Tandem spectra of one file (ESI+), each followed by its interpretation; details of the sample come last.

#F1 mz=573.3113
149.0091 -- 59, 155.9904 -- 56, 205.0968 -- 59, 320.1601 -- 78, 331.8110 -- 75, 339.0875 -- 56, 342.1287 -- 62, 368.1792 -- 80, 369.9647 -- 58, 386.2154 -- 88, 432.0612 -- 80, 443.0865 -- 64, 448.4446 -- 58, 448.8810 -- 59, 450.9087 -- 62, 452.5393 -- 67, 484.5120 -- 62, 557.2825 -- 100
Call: Tentative composition C27H41N8O6+. A better scan would help confirm this. Retention time: 216 s.

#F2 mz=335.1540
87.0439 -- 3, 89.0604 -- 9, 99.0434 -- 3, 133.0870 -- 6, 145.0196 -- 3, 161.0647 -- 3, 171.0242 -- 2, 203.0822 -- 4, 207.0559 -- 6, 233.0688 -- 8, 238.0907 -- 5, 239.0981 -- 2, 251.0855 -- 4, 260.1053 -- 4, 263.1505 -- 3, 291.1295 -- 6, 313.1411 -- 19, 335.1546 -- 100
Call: By mass alone: 133.0870 C6H13O3+, 89.0604 C4H9O2+, 87.0439 C4H7O2+. Commonly read as 133.0870 (polyethylene glycol unit), 89.0604 (polyethylene glycol unit), though other structures fit. Retention time: 262 s.

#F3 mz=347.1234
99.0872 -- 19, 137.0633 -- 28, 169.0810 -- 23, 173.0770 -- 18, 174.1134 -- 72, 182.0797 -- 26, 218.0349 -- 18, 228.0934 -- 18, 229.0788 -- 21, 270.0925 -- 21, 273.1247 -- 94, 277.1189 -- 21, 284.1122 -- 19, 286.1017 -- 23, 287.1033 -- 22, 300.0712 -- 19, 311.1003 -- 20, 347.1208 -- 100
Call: Mass differences fit C2H4O2 to 287.1033, C2H2O3 to 273.1247. By mass alone: 174.1134 C8H16NO3+. Retention time: 239 s.

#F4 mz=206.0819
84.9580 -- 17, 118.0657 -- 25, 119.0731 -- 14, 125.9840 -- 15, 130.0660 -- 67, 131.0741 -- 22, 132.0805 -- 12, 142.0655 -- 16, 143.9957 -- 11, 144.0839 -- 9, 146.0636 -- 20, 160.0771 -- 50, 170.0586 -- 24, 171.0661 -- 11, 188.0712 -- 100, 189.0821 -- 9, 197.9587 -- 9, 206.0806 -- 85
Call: Mass differences fit CH2O2 to 160.0771. Candidate ion formulas, none certain: C11H12NO3+ 0.94. The first would be C11H11NO3 as [M+H]+. Assuming C11H12NO3+: fragment formulas: 188.0712 C11H10NO2+, 160.0771 C10H10NO+, 142.0655 C10H8N+, 130.0660 C9H8N+, 118.0657 C8H8N+. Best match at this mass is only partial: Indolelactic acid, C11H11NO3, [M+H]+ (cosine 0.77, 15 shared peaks). Retention time: 249 s.

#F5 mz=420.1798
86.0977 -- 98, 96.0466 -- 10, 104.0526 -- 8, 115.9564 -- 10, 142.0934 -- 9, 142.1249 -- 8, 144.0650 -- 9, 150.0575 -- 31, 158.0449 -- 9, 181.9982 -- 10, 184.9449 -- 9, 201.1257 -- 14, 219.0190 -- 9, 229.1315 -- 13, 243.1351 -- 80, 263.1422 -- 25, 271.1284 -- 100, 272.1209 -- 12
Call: C17H30N3O7S+; most likely C17H29N3O7S as [M+H]+. No structure assigned. Retention time: 254 s.
Possible structures for C17H29N3O7S [M+H]+ (probability): CCC(C)C(NC(=O)C(CCC(=O)O)NC=O)C(=O)NC(CCSC)C(=O)O (in silico) (5%); CSCCC(NC(=O)C(CC(C)C)NC(=O)C(CCC(=O)O)NC=O)C(=O)O (in silico) (3%); CCC(C)C(NC(=O)CNC(=O)CCC(=O)O)C(=O)NC(CCSC)C(=O)O (in silico) (3%); CCC(C)C(NC(=O)C(CC(=O)O)NC(C)=O)C(=O)NC(CCSC)C(=O)O (in silico) (3%); none of these (86%)
Peak assignments: 272.1209: C12H20N2O3S+•; 271.1284: C16H19N2S+; 243.1351: C11H19N2O4+; 158.0449: C6H8NO4+; 104.0526: C4H10NS+; 86.0977: C5H12N+

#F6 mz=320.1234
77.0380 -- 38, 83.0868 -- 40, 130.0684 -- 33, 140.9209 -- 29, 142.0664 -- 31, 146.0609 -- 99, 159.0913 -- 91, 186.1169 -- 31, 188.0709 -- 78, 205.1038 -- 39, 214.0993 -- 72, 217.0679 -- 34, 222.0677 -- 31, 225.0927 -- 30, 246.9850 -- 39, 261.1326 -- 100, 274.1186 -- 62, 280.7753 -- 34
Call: Tentative composition C15H18N3O5+. Retention time: 208 s.

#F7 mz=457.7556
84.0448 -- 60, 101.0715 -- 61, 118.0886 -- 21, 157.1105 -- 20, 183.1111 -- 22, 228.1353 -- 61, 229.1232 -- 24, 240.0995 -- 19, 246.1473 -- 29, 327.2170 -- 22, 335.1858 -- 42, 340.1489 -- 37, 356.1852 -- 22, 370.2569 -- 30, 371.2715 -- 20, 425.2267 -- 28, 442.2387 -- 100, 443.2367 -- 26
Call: By mass alone: 101.0715 C4H9N2O+, 84.0448 C4H6NO+. Commonly read as 84.0448 (glutamate or glutamine fragment), though other structures fit. Retention time: 225 s.

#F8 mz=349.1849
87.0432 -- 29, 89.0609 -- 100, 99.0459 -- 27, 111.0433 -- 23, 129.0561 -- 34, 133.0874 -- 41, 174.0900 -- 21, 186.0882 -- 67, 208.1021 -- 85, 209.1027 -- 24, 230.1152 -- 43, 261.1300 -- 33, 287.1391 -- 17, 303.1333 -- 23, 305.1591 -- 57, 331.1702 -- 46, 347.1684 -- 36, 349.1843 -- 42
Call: By mass alone: 133.0874 C6H13O3+. Commonly read as 133.0874 (polyethylene glycol unit), though other structures fit. Retention time: 269 s.

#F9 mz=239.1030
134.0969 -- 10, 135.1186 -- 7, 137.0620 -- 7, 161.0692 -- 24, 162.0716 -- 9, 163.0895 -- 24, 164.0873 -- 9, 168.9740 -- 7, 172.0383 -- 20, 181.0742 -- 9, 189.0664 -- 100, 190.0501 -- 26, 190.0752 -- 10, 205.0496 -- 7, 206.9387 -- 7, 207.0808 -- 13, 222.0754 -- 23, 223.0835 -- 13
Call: Tentative composition C11H15N2O4+. Retention time: 225 s.
Peak assignments: 190.0501: C10H8NO3+ (CH7NO lost); 189.0664: C10H9N2O2+ (CH6O2 lost); 135.1186: C10H15+; 134.0969: C9H12N+

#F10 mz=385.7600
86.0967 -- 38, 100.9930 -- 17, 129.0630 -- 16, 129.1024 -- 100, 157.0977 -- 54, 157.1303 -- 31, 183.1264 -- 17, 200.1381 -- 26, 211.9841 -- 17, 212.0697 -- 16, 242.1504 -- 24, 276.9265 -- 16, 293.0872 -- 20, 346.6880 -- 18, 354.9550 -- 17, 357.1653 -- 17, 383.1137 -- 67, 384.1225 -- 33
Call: By mass alone: 86.0967 C5H12N+. Commonly read as 86.0967 (leucine or isoleucine immonium), though other structures fit. Retention time: 262 s.

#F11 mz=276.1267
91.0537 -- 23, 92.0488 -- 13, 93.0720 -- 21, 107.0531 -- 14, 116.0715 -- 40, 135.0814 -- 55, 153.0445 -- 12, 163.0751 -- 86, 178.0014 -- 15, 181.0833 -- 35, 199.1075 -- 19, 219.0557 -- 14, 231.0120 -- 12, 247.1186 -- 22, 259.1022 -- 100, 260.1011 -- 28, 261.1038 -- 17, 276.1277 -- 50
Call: Mass differences fit NH3 to 259.1022. By mass alone: 116.0715 C5H10NO2+. Retention time: 227 s.

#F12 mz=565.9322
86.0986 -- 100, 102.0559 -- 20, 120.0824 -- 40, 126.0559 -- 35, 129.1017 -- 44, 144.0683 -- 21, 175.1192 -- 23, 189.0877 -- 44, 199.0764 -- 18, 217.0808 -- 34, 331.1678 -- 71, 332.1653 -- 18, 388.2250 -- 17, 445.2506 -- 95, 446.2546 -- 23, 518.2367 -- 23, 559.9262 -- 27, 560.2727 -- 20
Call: By mass alone: 126.0559 C6H8NO2+, 102.0559 C4H8NO2+. Retention time: 231 s.

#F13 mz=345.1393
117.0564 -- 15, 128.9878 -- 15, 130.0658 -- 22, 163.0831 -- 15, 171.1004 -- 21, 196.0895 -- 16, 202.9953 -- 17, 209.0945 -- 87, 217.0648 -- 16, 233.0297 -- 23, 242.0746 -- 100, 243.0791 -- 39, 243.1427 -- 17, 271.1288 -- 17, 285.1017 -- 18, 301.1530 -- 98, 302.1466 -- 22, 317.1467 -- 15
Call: Mass differences fit CO to 317.1467. By mass alone: 130.0658 C9H8N+. Commonly read as 130.0658 (indole methylene), though other structures fit. Retention time: 205 s.

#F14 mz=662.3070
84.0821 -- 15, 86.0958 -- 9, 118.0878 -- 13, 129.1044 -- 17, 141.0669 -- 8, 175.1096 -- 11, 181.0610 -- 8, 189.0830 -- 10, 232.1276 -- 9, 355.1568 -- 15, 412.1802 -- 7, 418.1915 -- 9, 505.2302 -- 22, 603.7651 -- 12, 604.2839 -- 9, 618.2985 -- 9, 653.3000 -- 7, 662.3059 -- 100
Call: By mass alone: 141.0669 C6H9N2O2+. Retention time: 245 s.

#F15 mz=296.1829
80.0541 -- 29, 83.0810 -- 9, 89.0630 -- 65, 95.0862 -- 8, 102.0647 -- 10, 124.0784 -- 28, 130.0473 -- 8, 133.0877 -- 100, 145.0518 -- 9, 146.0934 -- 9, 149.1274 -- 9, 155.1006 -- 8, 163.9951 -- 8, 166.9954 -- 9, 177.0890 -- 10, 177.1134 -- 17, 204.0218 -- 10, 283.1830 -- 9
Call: By mass alone: 146.0934 C5H12N3O2+, 95.0862 C7H11+. Retention time: 265 s.

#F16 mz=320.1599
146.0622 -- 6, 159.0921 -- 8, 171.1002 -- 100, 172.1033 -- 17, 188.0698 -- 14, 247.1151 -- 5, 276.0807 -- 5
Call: Tentative composition C16H22N3O4+. Possibly formed in the source. Retention time: 214 s.
Peak assignments: 159.0921: C10H11N2+

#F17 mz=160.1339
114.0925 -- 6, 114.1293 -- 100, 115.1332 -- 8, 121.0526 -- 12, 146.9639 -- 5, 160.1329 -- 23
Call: Mass differences fit CH2O2 to 114.1293. By mass alone: 114.0925 C6H12NO+. Retention time: 212 s.

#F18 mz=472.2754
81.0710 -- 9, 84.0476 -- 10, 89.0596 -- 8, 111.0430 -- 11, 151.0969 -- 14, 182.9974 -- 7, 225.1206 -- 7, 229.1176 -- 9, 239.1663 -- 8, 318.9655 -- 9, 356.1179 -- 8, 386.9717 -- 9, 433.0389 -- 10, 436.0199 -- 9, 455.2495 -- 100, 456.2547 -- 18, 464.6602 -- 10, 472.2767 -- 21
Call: Candidate ion formulas, none certain: C20H42NO11+ 0.66. Assuming C20H42NO11+: fragments: 455.2495 C20H39O11+, 239.1663 C14H23O3+, 151.0969 C6H15O4+, 89.0596 C4H9O2+, 81.0710 C6H9+. Retention time: 233 s.

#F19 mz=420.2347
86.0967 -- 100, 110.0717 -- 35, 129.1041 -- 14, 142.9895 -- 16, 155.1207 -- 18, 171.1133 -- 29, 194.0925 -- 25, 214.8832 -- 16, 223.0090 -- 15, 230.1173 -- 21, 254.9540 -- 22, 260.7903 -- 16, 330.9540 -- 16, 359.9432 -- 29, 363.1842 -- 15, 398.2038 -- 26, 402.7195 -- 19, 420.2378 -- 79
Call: By mass alone: 110.0717 C5H8N3+, 86.0967 C5H12N+. Commonly read as 110.0717 (histidine immonium), 86.0967 (leucine or isoleucine immonium), though other structures fit. Retention time: 232 s.

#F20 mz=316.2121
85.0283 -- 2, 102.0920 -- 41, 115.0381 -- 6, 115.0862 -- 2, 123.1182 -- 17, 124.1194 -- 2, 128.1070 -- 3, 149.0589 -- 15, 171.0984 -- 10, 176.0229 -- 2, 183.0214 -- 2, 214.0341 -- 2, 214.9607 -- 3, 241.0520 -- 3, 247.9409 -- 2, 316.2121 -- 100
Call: Tentative composition C16H30NO5+. The call may need more than this one scan. Retention time: 215 s.
Peak assignments: 316.2121: precursor; 128.1070: C7H14NO+; 123.1182: C9H15+; 102.0920: C5H12NO+; 85.0283: C4H5O2+

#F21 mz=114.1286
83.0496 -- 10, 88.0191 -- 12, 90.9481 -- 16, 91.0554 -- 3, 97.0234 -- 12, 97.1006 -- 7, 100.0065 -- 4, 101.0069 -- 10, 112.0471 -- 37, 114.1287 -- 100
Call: Not annotated. Retention time: 211 s.

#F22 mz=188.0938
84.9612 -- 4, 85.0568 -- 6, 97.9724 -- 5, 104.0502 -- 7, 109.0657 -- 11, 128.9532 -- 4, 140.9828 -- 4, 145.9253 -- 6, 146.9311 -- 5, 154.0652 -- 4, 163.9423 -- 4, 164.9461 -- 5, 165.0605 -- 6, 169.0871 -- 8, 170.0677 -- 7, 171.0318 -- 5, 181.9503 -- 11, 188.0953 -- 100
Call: By mass alone: 109.0657 C7H9O+. Retention time: 204 s.

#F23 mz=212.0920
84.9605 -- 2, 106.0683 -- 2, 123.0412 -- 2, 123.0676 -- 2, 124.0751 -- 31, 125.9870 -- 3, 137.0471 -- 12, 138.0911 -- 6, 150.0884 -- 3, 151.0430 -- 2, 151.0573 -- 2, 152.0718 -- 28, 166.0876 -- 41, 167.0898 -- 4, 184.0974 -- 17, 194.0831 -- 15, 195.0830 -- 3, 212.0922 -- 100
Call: Tentative composition C10H14NO4+. A better scan would help confirm this. Retention time: 258 s.
Peak assignments: 212.0922: precursor; 194.0831: C10H12NO3+ (H2O lost); 184.0974: C9H14NO3+ (CO lost); 166.0876: C9H12NO2+ (CH2O2 lost); 152.0718: C8H10NO2+ (C2H4O2 lost); 137.0471: C7H7NO2+•

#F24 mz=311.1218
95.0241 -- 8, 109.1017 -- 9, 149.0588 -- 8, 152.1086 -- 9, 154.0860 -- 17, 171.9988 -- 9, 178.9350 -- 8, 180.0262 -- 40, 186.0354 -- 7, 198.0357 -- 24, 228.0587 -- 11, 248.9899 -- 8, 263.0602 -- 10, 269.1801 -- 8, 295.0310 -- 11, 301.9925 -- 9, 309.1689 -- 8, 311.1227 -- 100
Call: Tentative composition C12H20N2NaO6+. This ion alone may not settle the call. Retention time: 218 s.

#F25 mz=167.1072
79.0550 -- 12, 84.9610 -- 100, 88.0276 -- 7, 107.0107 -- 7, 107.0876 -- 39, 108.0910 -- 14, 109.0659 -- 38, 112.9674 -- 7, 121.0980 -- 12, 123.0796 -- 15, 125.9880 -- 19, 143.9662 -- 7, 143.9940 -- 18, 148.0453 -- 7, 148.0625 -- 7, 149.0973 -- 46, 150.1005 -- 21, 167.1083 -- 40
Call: Tentative composition C10H15O2+. Some main peaks are unassigned, so the spectrum may be mixed. Retention time: 235 s.

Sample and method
Organism: Mus musculus
MS platform: maXis 4G
Preparation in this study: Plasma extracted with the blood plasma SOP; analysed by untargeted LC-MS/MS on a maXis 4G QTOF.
Run details: group: germ-free mouse
Project: Nobel twin study blood plasma
MassIVE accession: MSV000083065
